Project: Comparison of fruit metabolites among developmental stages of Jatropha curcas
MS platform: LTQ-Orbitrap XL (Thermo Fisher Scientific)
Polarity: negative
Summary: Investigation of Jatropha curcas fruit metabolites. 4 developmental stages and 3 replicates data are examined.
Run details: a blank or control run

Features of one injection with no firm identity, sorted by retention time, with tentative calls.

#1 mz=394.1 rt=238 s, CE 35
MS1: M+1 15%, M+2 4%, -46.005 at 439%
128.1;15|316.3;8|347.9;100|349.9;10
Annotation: Best ion formula, uncertain: C17H20N3O6S-. Another ion of the same compound would help confirm this.

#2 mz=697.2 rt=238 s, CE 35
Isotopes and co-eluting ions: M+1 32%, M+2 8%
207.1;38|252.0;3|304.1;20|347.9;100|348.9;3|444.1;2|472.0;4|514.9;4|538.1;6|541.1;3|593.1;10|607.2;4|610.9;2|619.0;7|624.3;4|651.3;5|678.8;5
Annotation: Best ion formula, uncertain: C32H37N6O8S2-. Another ion of the same compound would help confirm this.

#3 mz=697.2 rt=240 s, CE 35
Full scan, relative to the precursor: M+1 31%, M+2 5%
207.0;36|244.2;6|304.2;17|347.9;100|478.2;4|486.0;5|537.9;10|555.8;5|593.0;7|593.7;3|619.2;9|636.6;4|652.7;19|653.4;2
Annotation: [2M-H]- of C16H19N3O4S; a weak lead is Ampicillin, CC1(C)SC2C(NC(=O)C(N)c3ccccc3)C(=O)N2C1C(=O)O or something close to it. Another ion of the same compound would help confirm this. (p = 0.61)

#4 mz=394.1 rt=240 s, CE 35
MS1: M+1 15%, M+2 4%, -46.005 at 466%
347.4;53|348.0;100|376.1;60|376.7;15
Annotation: Best ion formula, uncertain: C17H20N3O6S-. Another ion of the same compound would help confirm this.

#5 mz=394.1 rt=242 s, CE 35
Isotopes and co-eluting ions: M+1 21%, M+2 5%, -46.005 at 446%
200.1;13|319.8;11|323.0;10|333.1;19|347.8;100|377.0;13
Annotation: Best ion formula, uncertain: C17H20N3O6S-. Another ion of the same compound would help confirm this.

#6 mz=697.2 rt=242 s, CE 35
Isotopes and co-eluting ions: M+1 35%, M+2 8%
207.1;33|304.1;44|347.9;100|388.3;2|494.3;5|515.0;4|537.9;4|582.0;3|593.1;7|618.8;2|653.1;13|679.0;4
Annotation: Best ion formula, uncertain: C32H37N6O8S2-. Another ion of the same compound would help confirm this.

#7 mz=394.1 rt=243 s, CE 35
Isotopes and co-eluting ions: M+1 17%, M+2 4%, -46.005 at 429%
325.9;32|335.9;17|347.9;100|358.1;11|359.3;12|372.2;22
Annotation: Best ion formula, uncertain: C17H20N3O6S-. Another ion of the same compound would help confirm this.

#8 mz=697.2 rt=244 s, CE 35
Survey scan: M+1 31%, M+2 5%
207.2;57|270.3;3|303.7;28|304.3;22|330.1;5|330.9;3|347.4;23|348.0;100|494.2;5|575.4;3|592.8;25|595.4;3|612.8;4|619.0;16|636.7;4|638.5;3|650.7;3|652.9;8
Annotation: [2M-H]- of C16H19N3O4S; a weak lead is Ampicillin, CC1(C)SC2C(NC(=O)C(N)c3ccccc3)C(=O)N2C1C(=O)O or something close to it. Another ion of the same compound would help confirm this. (p = 0.59)

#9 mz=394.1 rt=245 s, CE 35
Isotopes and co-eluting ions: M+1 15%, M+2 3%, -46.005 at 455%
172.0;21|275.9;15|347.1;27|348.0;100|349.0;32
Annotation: Best ion formula, uncertain: C17H20N3O6S-. Another ion of the same compound would help confirm this.

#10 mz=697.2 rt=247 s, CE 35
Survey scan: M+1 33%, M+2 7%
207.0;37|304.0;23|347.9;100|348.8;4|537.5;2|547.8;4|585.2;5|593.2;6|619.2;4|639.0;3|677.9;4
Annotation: Best ion formula, uncertain: C32H37N6O8S2-. Another ion of the same compound would help confirm this.

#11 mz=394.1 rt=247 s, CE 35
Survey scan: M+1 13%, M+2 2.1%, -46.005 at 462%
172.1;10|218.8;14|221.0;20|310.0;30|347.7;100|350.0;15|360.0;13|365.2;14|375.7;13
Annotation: Best ion formula, uncertain: C17H20N3O6S-. Another ion of the same compound would help confirm this.

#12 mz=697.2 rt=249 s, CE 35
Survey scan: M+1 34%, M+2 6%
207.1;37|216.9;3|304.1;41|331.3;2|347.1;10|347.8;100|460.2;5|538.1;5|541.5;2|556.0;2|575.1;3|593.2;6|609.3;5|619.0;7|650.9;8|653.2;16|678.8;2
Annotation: Best ion formula, uncertain: C32H37N6O8S2-. Another ion of the same compound would help confirm this.

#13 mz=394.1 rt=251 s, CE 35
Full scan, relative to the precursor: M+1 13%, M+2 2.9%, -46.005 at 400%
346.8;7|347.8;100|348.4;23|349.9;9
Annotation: Best ion formula, uncertain: C17H20N3O6S-. Another ion of the same compound would help confirm this.

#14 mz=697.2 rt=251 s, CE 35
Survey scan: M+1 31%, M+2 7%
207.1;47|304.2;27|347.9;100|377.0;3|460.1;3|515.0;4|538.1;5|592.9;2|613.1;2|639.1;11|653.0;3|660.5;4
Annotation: Best ion formula, uncertain: C32H37N6O8S2-. Another ion of the same compound would help confirm this.

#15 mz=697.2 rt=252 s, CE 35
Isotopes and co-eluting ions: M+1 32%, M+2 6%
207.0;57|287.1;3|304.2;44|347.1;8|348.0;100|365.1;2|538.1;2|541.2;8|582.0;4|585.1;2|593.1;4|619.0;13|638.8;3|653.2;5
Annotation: [2M-H]- of C16H19N3O4S; a weak lead is Ampicillin, CC1(C)SC2C(NC(=O)C(N)c3ccccc3)C(=O)N2C1C(=O)O or something close to it. Another ion of the same compound would help confirm this. (p = 0.59)

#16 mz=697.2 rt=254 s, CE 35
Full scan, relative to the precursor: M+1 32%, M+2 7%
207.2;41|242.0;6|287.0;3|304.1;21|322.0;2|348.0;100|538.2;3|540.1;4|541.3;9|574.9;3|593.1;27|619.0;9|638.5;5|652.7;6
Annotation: [2M-H]- of C16H19N3O4S; a weak lead is Ampicillin, CC1(C)SC2C(NC(=O)C(N)c3ccccc3)C(=O)N2C1C(=O)O or something close to it. Another ion of the same compound would help confirm this. (p = 0.56)

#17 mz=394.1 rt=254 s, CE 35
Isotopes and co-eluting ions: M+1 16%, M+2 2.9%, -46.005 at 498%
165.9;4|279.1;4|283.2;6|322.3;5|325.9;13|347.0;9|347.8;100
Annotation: Best ion formula, uncertain: C17H20N3O6S-. Another ion of the same compound would help confirm this.

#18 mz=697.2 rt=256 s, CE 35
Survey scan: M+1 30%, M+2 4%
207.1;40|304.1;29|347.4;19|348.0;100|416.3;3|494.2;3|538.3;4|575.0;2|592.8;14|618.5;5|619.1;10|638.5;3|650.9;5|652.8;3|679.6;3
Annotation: Likely Ampicillin, CC1(C)SC2C(NC(=O)C(N)c3ccccc3)C(=O)N2C1C(=O)O or a close isomer (C16H19N3O4S, [2M-H]-). Another ion of the same compound would help confirm this. (p = 0.72)

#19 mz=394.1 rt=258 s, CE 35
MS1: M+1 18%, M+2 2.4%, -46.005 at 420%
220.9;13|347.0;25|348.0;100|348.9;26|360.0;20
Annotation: Best ion formula, uncertain: C17H20N3O6S-. Another ion of the same compound would help confirm this.

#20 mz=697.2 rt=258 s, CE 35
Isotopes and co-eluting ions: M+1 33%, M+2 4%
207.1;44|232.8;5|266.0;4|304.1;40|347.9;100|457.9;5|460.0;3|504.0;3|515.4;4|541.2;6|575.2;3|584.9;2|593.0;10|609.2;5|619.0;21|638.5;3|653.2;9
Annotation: Best ion formula, uncertain: C32H37N6O8S2-. Another ion of the same compound would help confirm this.

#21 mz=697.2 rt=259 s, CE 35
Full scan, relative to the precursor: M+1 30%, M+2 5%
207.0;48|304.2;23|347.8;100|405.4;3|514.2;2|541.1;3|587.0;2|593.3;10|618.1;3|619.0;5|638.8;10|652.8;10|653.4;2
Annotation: Best ion formula, uncertain: C32H37N6O8S2-. Another ion of the same compound would help confirm this.

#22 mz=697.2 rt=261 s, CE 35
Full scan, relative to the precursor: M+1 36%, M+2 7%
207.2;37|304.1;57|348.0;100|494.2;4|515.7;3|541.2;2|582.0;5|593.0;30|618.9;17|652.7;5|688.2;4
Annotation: [2M-H]- of C16H19N3O4S; a weak lead is Ampicillin, CC1(C)SC2C(NC(=O)C(N)c3ccccc3)C(=O)N2C1C(=O)O or something close to it. Another ion of the same compound would help confirm this. (p = 0.70)

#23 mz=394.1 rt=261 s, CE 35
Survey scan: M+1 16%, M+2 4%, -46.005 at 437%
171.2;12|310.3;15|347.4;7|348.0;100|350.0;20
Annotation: Best ion formula, uncertain: C17H20N3O6S-. Another ion of the same compound would help confirm this.

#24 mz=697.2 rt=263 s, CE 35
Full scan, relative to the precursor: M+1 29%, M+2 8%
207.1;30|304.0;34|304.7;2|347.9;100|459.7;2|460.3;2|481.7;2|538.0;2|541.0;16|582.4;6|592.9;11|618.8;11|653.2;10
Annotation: Best ion formula, uncertain: C32H37N6O8S2-. Another ion of the same compound would help confirm this.

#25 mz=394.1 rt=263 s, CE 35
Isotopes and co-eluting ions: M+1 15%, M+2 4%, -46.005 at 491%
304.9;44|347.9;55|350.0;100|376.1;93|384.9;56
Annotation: Best ion formula, uncertain: C17H20N3O6S-. Another ion of the same compound would help confirm this.
